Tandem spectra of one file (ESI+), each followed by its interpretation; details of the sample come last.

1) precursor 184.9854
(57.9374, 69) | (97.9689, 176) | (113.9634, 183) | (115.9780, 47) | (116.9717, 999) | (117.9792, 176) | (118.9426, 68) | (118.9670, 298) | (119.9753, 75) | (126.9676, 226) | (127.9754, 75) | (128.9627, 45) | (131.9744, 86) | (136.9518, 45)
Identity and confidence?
Likely inorganic or metal-containing ion. Estimated probability 0.80. RT = 13.3 min

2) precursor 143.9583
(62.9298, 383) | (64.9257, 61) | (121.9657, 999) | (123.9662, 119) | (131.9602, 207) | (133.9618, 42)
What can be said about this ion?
Likely inorganic or metal-containing ion. Estimated probability 0.80. RT = 12.6 min

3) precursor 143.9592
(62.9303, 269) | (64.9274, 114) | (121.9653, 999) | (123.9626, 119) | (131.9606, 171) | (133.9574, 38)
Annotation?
Likely inorganic or metal-containing ion. Estimated probability 0.80. RT = 13.0 min

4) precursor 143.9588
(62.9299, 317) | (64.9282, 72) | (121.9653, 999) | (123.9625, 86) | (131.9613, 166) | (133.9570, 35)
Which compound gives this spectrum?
Likely inorganic or metal-containing ion. Estimated probability 0.80. RT = 12.7 min

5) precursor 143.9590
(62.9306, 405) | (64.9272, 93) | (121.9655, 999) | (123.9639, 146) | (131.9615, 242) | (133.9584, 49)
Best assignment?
Likely inorganic or metal-containing ion. Estimated probability 0.80. RT = 12.3 min

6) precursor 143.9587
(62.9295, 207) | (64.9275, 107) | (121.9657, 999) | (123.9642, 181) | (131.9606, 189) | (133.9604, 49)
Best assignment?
Likely inorganic or metal-containing ion. Estimated probability 0.80. RT = 12.4 min

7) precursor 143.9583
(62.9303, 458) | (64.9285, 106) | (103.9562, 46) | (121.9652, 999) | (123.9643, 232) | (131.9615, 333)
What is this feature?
Likely inorganic or metal-containing ion. Estimated probability 0.80. RT = 12.4 min

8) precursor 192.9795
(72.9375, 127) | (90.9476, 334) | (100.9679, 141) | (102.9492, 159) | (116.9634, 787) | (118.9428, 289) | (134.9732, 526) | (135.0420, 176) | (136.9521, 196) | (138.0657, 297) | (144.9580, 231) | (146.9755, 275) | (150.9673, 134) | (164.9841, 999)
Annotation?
Likely inorganic or metal-containing ion. Estimated probability 0.80. RT = 13.3 min

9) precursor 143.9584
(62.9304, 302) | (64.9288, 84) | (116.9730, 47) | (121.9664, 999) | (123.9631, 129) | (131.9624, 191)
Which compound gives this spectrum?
Likely inorganic or metal-containing ion. Estimated probability 0.80. RT = 12.1 min

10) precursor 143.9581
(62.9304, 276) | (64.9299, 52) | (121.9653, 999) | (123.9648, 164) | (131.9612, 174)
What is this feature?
Likely inorganic or metal-containing ion. Estimated probability 0.80. RT = 12.4 min

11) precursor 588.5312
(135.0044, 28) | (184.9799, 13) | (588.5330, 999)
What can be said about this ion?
Tentatively the lipid Cer 36:1;O2 (C36H71NO3, [M+Na]+). This ion alone may not settle the call. Estimated probability 0.62. RT = 12.1 min

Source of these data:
Source given for the study: food metagenome
Acquired on: maXis
This injection: treatment: raw; extract: ethanol; method: C18 RP-UHPLC, positive polarity, Bruker maXis Impact
Study: GFOP - Food - Plate5 meat
